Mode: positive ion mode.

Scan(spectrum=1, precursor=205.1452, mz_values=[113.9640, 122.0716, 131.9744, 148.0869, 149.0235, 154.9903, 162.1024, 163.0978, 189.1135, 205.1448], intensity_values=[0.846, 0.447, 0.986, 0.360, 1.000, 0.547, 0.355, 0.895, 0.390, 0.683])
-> Losses from the precursor: C3H6 to 163.0978. Low-mass fragments fit 148.0869 C8H10N3+, 122.0716 C6H8N3+. It comes off at 11.0 min.

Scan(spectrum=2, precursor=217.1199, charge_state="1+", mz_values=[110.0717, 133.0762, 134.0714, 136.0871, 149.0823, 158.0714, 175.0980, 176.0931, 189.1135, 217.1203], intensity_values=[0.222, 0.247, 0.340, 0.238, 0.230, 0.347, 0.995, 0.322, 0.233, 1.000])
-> Ion formula probably C10H13N6+. A better scan would help confirm this. Confidence 0.88. It comes off at 11.0 min.
Fragment ions: 217.1203 C10H13N6+ (precursor); 176.0931 C8H10N5+ loss of C2H3N; 175.0980 C9H11N4+ loss of CH2N2; 158.0714 C9H8N3+ loss of CH5N3; 149.0823 C7H9N4+ loss of C3H4N2; 136.0871 C7H10N3+ loss of C3H3N3; 134.0714 C7H8N3+ loss of C3H5N3; 133.0762 C8H9N2+ loss of C2H4N4; 110.0717 C5H8N3+

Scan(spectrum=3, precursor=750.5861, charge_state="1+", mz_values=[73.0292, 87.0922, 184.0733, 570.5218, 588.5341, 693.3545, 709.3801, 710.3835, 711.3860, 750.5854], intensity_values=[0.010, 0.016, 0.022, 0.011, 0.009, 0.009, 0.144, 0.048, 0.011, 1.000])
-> The ion is C42H81NNaO8+. Another ion of the same compound would help confirm this. It comes off at 11.0 min.

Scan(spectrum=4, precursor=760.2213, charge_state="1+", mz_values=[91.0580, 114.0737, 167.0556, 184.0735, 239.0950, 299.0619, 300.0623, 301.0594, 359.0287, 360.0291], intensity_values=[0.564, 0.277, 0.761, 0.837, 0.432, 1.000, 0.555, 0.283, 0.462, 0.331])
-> Likely siloxane background ion. Confidence 0.95. It comes off at 11.0 min.

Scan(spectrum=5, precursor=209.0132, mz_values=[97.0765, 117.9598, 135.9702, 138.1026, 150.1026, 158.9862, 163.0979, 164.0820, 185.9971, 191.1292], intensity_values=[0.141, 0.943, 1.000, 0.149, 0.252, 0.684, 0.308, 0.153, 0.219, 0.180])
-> No confident match or formula. It comes off at 11.1 min.

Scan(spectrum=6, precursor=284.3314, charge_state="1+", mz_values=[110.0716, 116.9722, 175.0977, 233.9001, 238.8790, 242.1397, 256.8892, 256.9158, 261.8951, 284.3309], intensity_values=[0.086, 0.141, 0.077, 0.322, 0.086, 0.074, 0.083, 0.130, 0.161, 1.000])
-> No confident match or formula. It comes off at 11.1 min.

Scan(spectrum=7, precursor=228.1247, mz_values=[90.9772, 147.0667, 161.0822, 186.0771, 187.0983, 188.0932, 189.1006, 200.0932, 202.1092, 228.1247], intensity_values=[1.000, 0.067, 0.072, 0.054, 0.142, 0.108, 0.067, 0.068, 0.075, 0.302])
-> Not annotated. It comes off at 11.1 min.

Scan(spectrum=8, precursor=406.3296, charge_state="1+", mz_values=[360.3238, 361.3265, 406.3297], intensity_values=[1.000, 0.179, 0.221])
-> Ion formula probably C23H45NNaO3+. A better scan would help confirm this. Confidence 0.90. It comes off at 11.1 min.
Fragment ions: 406.3297 C23H45NNaO3+ (precursor); 360.3238 C22H43NNaO+ loss of CH2O2
Chance of each structure for C23H45NO3 [M+Na]+: Serinolamide A, CCCCCCCCCCCCCC=CCCC(=O)N(C)C(CO)COC, p=21%; 11-(dodecanoylamino)undecanoic acid, CCCCCCCCCCCC(=O)NCCCCCCCCCCC(=O)O, p=3%; none of these, p=76%

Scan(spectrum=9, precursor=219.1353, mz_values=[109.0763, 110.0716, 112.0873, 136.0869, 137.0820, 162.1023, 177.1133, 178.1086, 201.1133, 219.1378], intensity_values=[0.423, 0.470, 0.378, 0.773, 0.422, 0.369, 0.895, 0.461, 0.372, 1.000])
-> Possibly a dimer of the ion at 110.0716. Tentative formulas, best first: C10H15N6+, score 0.61. Under C10H15N6+: main product ions: 178.1086 C8H12N5+, 162.1023 C9H12N3+, 137.0820 C6H9N4+, 136.0869 C7H10N3+, 112.0873 C5H10N3+, 110.0716 C5H8N3+, 109.0763 C6H9N2+. It comes off at 11.2 min.

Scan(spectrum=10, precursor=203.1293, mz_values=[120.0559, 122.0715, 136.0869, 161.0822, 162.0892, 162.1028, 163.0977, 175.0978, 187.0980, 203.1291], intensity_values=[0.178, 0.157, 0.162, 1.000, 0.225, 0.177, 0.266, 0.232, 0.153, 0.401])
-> Ion formula probably C11H15N4+. This spectrum alone may not be enough to confirm it. Confidence 0.81. It comes off at 11.3 min.
Fragment ions: 203.1291 C11H15N4+ (precursor); 187.0980 C10H11N4+ loss of CH4; 175.0978 C9H11N4+ loss of C2H4; 163.0977 C8H11N4+ loss of C3H4; 162.1028 C9H12N3+ loss of C2H3N; 161.0822 C8H9N4+ loss of C3H6; 136.0869 C7H10N3+ loss of C4H5N; 122.0715 C6H8N3+ loss of C5H7N; 120.0559 C6H6N3+ loss of C5H9N

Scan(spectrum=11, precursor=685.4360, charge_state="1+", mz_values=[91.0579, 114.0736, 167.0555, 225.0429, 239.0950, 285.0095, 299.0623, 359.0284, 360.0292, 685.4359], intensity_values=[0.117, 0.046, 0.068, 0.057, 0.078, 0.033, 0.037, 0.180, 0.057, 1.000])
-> The ion is C42H63NaO4P+. Another ion of the same compound would help confirm this. It comes off at 11.3 min.

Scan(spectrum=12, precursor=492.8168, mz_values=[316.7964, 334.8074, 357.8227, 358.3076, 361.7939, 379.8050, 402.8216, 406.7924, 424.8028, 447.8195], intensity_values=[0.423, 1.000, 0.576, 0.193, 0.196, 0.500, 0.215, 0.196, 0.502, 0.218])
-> Likely inorganic or metal-containing ion. Confidence 0.80. It comes off at 11.3 min.

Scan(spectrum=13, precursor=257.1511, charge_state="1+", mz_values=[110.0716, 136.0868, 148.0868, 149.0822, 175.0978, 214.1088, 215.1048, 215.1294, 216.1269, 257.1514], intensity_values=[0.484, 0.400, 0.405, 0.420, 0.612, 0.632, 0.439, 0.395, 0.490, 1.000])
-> Ion formula probably C13H17N6+. Another ion of the same compound would help confirm this. Confidence 0.83. It comes off at 11.3 min.
Fragment ions: 257.1514 C13H17N6+ (precursor); 215.1294 C12H15N4+ loss of CH2N2; 215.1048 C10H11N6+ loss of C3H6; 214.1088 C11H12N5+ loss of C2H5N; 175.0978 C9H11N4+ loss of C4H6N2; 149.0822 C7H9N4+; 148.0868 C8H10N3+; 136.0868 C7H10N3+; 110.0716 C5H8N3+

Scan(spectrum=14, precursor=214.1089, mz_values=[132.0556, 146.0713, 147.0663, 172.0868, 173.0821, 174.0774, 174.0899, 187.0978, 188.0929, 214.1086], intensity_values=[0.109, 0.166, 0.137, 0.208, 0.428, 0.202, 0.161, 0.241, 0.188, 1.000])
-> Ion formula probably C11H12N5+. This spectrum alone may not be enough to confirm it. Confidence 0.83. It comes off at 11.3 min.
Fragment ions: 214.1086 C11H12N5+ (precursor); 188.0929 C9H10N5+ loss of C2H2; 187.0978 C10H11N4+ loss of HCN; 174.0899 C9H10N4+•; 174.0774 C8H8N5+ loss of C3H4; 173.0821 C9H9N4+ loss of C2H3N; 172.0868 C10H10N3+ loss of CH2N2; 147.0663 C7H7N4+ loss of C4H5N; 146.0713 C8H8N3+ loss of C3H4N2; 132.0556 C7H6N3+ loss of C4H6N2

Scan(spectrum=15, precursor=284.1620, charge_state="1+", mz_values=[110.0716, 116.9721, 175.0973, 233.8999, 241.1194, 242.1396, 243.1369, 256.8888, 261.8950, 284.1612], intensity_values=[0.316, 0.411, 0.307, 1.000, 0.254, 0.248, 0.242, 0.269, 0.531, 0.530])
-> Low-mass fragments fit 110.0716 C5H8N3+. It comes off at 11.3 min.

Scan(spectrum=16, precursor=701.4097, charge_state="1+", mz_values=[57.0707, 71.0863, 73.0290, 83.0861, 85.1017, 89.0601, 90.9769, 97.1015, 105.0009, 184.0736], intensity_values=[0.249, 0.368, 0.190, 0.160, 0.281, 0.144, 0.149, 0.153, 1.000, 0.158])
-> Ion formula probably C42H63KO4P+. Another ion of the same compound would help confirm this. It comes off at 11.3 min.

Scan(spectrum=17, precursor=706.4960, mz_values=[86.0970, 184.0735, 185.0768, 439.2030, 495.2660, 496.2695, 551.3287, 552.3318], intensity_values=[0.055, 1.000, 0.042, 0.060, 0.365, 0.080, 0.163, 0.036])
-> Low-mass fragments fit 86.0970 C5H12N+. Tentative formulas, best first: C44H69NO4P+, score 0.17. It comes off at 11.3 min.

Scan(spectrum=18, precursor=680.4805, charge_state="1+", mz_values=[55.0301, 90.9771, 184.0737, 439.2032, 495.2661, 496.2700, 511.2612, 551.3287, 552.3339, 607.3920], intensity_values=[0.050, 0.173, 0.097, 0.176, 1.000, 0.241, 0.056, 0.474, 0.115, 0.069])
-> Tentatively Tris(2,4-di-tert-butylphenyl)phosphate, CC(C)(C)c1ccc(OP(=O)(Oc2ccc(C(C)(C)C)cc2C(C)(C)C)Oc2ccc(C(C)(C)C)cc2C(C)(C)C)c(C(C)(C)C)c1 or a related isomer (C42H63O4P, [M+NH4]+). Confidence 0.65. It comes off at 11.3 min.
Fragment ions: 607.3920 C38H56O4P+ loss of C4H11N; 551.3287 C34H48O4P+; 495.2661 C30H40O4P+; 439.2032 C26H32O4P+; 184.0737 C5H15NO4P+
Chance of each structure for C42H63O4P [M+NH4]+: Tris(2,4-di-tert-butylphenyl)phosphate, CC(C)(C)c1ccc(OP(=O)(Oc2ccc(C(C)(C)C)cc2C(C)(C)C)Oc2ccc(C(C)(C)C)cc2C(C)(C)C)c(C(C)(C)C)c1, p=43%; tris(3,5-ditert-butylphenyl) phosphate, CC(C)(C)c1cc(OP(=O)(Oc2cc(C(C)(C)C)cc(C(C)(C)C)c2)Oc2cc(C(C)(C)C)cc(C(C)(C)C)c2)cc(C(C)(C)C)c1, p=5%; none of these, p=52%

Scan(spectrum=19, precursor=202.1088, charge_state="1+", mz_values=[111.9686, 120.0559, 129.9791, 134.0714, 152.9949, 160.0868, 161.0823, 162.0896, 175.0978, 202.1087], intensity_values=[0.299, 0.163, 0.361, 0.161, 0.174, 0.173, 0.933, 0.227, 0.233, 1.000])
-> The ion is C10H12N5+. A better scan would help confirm this. Confidence 0.97. It comes off at 11.3 min.
Fragment ions: 202.1087 C10H12N5+ (precursor); 175.0978 C9H11N4+ loss of HCN; 162.0896 C8H10N4+•; 161.0823 C8H9N4+ loss of C2H3N; 160.0868 C9H10N3+ loss of CH2N2; 134.0714 C7H8N3+ loss of C3H4N2; 120.0559 C6H6N3+ loss of C4H6N2

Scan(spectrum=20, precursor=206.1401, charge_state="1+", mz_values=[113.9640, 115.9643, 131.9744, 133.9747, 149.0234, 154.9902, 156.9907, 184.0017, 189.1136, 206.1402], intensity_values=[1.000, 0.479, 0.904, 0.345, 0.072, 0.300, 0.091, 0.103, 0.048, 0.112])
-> Ion formula probably C10H16N5+. This spectrum alone may not be enough to confirm it. Some main peaks are unassigned, so the spectrum may be mixed. It comes off at 11.3 min.

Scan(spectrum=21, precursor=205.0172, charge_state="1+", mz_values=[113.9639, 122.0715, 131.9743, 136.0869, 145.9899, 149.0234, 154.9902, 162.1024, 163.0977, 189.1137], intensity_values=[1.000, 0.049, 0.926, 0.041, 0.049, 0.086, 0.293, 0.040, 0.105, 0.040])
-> Likely iron adduct ion: FeC7H9N4+. Confidence 0.77. It comes off at 11.3 min.

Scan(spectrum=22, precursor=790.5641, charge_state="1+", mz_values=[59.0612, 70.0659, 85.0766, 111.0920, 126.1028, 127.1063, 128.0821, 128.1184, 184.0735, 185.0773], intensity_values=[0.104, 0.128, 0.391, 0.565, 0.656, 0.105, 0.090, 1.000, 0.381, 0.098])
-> Low-mass fragments fit 128.1184 C6H14N3+, 128.0821 C5H10N3O+, 126.1028 C6H12N3+, 111.0920 C6H11N2+, 85.0766 C4H9N2+, 70.0659 C4H8N+, 59.0612 C2H7N2+. It comes off at 11.3 min.

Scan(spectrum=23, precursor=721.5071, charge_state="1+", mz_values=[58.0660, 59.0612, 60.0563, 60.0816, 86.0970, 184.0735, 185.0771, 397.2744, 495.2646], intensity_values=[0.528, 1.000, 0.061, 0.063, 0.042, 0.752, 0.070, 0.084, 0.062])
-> Low-mass fragments fit 60.0816 C3H10N+, 59.0612 C2H7N2+, 58.0660 C3H8N+. It comes off at 11.4 min.

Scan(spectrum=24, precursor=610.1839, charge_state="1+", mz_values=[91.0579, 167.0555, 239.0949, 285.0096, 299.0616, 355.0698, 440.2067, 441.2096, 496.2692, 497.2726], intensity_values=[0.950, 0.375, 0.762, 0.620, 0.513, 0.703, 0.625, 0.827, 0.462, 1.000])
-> Likely siloxane background ion. Confidence 0.95. It comes off at 11.4 min.

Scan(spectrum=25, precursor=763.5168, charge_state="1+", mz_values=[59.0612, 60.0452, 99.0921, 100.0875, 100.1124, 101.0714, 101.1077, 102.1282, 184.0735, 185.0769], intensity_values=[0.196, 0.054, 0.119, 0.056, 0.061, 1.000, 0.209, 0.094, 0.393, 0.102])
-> Low-mass fragments fit 102.1282 C6H16N+, 101.1077 C5H13N2+, 101.0714 C4H9N2O+, 100.1124 C6H14N+, 100.0875 C4H10N3+, 99.0921 C5H11N2+, 60.0452 C2H6NO+, 59.0612 C2H7N2+. It comes off at 11.4 min.

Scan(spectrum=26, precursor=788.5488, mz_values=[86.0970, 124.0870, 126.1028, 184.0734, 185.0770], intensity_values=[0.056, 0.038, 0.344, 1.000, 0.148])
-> Low-mass fragments fit 126.1028 C6H12N3+, 86.0970 C5H12N+. It comes off at 11.4 min.

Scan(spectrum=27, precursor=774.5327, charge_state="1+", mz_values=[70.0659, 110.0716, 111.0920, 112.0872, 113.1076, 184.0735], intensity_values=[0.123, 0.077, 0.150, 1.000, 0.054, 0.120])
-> Low-mass fragments fit 113.1076 C6H13N2+, 112.0872 C5H10N3+, 111.0920 C6H11N2+, 110.0716 C5H8N3+, 70.0659 C4H8N+. It comes off at 11.4 min.

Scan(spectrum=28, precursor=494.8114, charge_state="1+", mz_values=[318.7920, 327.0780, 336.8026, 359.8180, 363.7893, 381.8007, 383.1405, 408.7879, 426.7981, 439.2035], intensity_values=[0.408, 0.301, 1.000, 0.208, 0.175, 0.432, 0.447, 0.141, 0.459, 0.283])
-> Likely inorganic or metal-containing ion. Confidence 0.80. It comes off at 11.4 min.

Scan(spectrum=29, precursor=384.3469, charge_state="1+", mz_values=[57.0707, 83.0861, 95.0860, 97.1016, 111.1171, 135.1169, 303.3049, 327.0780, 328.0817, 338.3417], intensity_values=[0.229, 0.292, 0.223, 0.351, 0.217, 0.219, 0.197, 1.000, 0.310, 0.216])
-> C23H46NO3+; most likely C23H45NO3 as [M+H]+. No structure assigned. Confidence 0.82. It comes off at 11.4 min.
Fragment ions: 338.3417 C22H44NO+ loss of CH2O2; 303.3049 C22H39+ loss of CH7NO3; 135.1169 C10H15+; 111.1171 C8H15+; 97.1016 C7H13+; 95.0860 C7H11+; 83.0861 C6H11+; 57.0707 C4H9+

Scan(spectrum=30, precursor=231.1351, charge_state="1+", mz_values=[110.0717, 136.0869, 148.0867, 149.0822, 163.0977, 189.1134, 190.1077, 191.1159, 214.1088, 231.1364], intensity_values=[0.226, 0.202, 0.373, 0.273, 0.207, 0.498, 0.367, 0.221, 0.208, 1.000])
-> Ion formula probably C11H15N6+. Confidence 0.57. It comes off at 11.4 min.
Fragment ions: 231.1364 C11H15N6+ (precursor); 214.1088 C11H12N5+ loss of NH3; 189.1134 C10H13N4+ loss of CH2N2; 163.0977 C8H11N4+ loss of C3H4N2; 149.0822 C7H9N4+ loss of C4H6N2; 148.0867 C8H10N3+ loss of C3H5N3; 136.0869 C7H10N3+ loss of C4H5N3; 110.0717 C5H8N3+

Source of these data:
Sample origin: Mus musculus
MS platform: Q Exactive Plus
Treatment: acetamiprid
Strain: Neuro-2a
Material: cells
Title: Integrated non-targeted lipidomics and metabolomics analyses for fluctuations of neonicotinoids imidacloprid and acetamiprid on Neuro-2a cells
